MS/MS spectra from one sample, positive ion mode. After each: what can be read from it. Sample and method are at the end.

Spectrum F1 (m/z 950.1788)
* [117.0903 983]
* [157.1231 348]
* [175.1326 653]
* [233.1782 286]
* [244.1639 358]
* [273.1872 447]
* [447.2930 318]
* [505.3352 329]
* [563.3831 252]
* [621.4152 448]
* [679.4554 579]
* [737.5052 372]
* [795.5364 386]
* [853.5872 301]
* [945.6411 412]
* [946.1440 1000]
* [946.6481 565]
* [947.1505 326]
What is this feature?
Unassigned. Retention time: 587 s.

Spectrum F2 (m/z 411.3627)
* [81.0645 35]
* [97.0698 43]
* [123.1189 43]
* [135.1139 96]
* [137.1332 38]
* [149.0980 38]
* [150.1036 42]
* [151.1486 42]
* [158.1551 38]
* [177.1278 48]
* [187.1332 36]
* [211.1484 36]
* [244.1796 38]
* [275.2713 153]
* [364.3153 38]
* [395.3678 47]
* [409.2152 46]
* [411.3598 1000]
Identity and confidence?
Ion formula probably C29H47O+. Retention time: 580 s.

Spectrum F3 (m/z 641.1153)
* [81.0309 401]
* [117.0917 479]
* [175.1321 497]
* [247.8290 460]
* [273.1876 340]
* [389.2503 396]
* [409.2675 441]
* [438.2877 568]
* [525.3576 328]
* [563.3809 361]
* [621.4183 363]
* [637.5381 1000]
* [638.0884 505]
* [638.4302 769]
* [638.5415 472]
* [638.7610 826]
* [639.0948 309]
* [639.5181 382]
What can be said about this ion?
Ion formula probably C30H25O16+. This scan alone may not settle the call. Much of the strong signal is not assigned to this ion. Retention time: 586 s.

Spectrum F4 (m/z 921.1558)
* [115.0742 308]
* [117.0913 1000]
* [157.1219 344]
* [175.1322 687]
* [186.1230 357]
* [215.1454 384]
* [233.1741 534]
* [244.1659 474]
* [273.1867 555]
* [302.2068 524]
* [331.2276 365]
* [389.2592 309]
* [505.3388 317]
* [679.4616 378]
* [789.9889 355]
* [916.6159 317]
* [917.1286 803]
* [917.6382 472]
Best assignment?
Low-mass fragments fit 117.0913 C6H13O2+. Retention time: 573 s.

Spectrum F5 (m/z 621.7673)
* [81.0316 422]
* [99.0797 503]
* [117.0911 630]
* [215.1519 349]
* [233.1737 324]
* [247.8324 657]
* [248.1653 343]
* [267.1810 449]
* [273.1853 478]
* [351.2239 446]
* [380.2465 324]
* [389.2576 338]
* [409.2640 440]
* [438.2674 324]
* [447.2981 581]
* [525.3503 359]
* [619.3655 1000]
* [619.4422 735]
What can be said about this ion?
Low-mass fragments fit 117.0911 C6H13O2+. Retention time: 572 s.

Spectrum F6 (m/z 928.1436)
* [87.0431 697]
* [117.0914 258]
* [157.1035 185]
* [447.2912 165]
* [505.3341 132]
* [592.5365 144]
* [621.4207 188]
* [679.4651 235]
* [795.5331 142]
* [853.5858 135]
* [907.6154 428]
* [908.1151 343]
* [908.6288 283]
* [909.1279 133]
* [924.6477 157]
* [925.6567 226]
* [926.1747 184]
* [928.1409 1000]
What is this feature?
Low-mass fragments fit 117.0914 C6H13O2+, 87.0431 C4H7O2+. Retention time: 581 s.

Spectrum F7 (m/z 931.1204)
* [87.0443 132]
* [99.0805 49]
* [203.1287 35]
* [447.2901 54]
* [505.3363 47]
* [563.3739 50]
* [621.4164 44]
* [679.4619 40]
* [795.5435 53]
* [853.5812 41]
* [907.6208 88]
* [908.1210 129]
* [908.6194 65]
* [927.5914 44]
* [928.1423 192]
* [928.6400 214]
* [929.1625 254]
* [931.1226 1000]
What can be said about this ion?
Low-mass fragments fit 99.0805 C6H11O+, 87.0443 C4H7O2+. Retention time: 581 s.

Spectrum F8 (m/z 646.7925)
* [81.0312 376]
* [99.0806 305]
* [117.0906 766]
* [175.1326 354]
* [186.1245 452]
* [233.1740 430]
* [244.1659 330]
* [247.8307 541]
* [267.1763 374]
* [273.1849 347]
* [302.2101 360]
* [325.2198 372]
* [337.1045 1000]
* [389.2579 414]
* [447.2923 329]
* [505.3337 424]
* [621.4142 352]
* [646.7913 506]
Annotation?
Low-mass fragments fit 99.0806 C6H11O+. Retention time: 585 s.

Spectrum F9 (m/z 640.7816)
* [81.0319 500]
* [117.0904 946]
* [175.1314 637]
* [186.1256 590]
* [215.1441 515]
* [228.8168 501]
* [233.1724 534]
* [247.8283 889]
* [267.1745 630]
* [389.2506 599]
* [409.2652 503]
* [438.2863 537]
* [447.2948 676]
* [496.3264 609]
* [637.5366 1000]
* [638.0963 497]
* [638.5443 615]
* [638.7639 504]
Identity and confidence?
No annotation. Retention time: 588 s.

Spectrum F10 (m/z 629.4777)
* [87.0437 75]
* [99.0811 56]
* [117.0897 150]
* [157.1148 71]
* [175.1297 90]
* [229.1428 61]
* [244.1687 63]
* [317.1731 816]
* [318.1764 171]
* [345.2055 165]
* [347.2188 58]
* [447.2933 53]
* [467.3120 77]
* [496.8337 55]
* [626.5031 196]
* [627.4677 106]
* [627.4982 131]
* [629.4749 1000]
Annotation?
Low-mass fragments fit 99.0811 C6H11O+, 87.0437 C4H7O2+. Retention time: 582 s.

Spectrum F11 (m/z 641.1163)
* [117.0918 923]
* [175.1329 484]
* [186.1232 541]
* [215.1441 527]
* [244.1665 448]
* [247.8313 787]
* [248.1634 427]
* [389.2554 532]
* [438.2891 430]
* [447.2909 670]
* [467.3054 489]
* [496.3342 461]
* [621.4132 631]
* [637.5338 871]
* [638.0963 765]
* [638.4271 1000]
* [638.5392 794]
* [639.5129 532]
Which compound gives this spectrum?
Ion formula probably C30H25O16+. This scan alone may not settle the call. Much of the strong signal is not assigned to this ion. Retention time: 586 s.

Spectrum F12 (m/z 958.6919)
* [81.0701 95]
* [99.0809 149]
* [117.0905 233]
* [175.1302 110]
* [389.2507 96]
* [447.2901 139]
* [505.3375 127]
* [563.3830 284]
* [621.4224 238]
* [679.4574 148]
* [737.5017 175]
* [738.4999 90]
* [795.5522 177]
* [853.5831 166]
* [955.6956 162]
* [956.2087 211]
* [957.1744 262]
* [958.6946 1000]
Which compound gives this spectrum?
Low-mass fragments fit 99.0809 C6H11O+, 81.0701 C6H9+. Retention time: 584 s.

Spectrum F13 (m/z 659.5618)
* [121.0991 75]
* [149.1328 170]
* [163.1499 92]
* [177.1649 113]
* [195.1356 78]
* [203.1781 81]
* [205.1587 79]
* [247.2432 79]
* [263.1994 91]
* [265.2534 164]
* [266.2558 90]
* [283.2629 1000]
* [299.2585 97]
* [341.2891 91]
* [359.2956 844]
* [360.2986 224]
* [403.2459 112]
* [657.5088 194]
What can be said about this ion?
C42H75O5+; most likely C42H74O5 as [M+H]+. No structure assigned. Estimated probability 0.84. Retention time: 585 s.
Peak formulas, by exact mass: m/z 149.1328 C11H17+; m/z 203.1781 C15H23+; m/z 205.1587 C14H21O+; m/z 263.1994 C17H27O2+; m/z 265.2534 C18H33O+; m/z 283.2629 C18H35O2+; m/z 299.2585 C18H35O3+; m/z 359.2956 C24H39O2+

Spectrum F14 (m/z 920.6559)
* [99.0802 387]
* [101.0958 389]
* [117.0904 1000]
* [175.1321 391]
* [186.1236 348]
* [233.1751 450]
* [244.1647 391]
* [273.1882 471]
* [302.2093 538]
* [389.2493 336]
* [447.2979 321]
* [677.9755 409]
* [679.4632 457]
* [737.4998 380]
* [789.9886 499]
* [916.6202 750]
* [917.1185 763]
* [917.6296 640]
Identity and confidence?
Unassigned. Retention time: 571 s.

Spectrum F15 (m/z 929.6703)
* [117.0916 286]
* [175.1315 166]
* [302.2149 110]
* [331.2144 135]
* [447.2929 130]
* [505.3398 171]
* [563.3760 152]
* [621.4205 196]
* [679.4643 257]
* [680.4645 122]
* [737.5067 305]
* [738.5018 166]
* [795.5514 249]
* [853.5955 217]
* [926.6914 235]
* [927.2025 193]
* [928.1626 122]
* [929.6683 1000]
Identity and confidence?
Low-mass fragments fit 117.0916 C6H13O2+. Retention time: 571 s.

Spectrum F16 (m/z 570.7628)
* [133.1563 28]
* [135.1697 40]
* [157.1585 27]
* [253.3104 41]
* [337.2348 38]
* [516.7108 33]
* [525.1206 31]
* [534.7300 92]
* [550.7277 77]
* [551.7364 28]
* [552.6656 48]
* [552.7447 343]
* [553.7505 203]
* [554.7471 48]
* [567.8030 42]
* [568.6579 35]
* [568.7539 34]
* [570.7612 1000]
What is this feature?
Likely inorganic or metal-containing ion. Estimated probability 0.65. Retention time: 577 s.

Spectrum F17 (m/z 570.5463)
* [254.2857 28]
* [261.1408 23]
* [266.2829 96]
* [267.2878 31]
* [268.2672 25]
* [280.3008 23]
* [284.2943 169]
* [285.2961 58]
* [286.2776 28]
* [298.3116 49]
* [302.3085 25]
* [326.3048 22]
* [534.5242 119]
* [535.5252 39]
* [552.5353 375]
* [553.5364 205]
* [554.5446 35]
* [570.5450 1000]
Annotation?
Tentatively the lipid Cer 35:0;O3 (C35H71NO4, [M+H]+). This scan alone may not settle the call. Estimated probability 0.69. Retention time: 581 s.
Peak formulas, by exact mass: m/z 266.2829 C18H36N+; m/z 280.3008 C19H38N+; m/z 284.2943 C18H38NO+; m/z 326.3048 C20H40NO2+; m/z 534.5242 C35H68NO2+ loss of 2 H2O; m/z 552.5353 C35H70NO3+ loss of H2O; m/z 570.5450 precursor

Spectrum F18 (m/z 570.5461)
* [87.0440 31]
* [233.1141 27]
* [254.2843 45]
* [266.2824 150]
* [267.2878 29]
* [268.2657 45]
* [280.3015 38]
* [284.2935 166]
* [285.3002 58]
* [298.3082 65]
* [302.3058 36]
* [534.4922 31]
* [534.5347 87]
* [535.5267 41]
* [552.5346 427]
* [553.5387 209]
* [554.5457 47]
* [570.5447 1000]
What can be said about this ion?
Tentatively the lipid Cer 35:0;O3 (C35H71NO4, [M+H]+). Estimated probability 0.50. Retention time: 582 s.
Peak formulas, by exact mass: m/z 87.0440 C4H7O2+; m/z 254.2843 C17H36N+; m/z 266.2824 C18H36N+; m/z 284.2935 C18H38NO+; m/z 298.3082 C19H40NO+; m/z 302.3058 C18H40NO2+; m/z 552.5346 C35H70NO3+ loss of H2O; m/z 570.5447 precursor

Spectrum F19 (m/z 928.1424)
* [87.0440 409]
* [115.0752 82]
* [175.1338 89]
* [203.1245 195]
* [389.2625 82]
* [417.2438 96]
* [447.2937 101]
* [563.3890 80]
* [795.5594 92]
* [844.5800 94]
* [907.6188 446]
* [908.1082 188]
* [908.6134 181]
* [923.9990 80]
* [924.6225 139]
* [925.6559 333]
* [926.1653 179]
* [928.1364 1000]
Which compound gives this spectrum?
Low-mass fragments fit 115.0752 C6H11O2+, 87.0440 C4H7O2+. Retention time: 583 s.

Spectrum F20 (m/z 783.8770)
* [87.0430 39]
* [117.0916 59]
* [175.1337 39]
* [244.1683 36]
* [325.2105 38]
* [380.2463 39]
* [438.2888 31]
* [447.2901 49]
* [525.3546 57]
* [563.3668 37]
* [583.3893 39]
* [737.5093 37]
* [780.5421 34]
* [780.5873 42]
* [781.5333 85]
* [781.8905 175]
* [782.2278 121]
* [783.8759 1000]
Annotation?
Low-mass fragments fit 117.0916 C6H13O2+, 87.0430 C4H7O2+. Retention time: 588 s.

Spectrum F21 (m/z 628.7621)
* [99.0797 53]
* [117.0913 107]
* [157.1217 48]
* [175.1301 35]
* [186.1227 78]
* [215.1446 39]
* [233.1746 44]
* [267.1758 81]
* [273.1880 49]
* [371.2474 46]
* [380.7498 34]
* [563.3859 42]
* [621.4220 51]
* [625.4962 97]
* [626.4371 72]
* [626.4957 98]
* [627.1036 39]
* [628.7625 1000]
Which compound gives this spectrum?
Likely inorganic or metal-containing ion. This scan alone may not settle the call. Estimated probability 0.78. Retention time: 571 s.

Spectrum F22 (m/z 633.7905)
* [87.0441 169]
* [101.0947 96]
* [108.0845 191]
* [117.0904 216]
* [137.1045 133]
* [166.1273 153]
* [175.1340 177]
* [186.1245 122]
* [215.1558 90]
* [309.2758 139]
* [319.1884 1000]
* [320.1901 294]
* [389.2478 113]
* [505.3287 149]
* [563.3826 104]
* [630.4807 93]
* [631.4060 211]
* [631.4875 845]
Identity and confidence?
Low-mass fragments fit 87.0441 C4H7O2+. Retention time: 588 s.

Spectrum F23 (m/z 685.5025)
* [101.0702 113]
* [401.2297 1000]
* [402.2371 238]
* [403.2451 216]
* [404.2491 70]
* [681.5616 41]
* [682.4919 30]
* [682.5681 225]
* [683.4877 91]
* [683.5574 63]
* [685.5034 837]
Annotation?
Ion formula probably C40H70NaO7+. Estimated probability 0.64. Retention time: 583 s.
Peak formulas, by exact mass: m/z 401.2297 C22H34NaO5+; m/z 402.2371 C22H35NaO5+•; m/z 685.5034 precursor

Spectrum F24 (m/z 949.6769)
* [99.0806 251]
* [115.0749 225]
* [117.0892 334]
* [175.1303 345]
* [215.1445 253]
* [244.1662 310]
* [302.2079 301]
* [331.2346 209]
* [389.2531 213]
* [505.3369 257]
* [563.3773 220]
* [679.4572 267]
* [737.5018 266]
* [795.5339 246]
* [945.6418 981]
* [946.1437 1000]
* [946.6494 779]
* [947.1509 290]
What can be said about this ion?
Low-mass fragments fit 99.0806 C6H11O+. Retention time: 586 s.

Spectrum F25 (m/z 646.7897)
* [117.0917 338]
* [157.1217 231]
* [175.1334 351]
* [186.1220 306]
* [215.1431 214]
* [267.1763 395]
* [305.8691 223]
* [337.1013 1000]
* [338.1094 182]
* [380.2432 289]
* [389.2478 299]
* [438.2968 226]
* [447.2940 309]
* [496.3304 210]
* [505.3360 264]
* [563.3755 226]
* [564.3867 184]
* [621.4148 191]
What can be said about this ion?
No annotation. Retention time: 585 s.

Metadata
Organism: Homo sapiens
Instrument: maXis
Material: feces
Study: Danone fermentation study
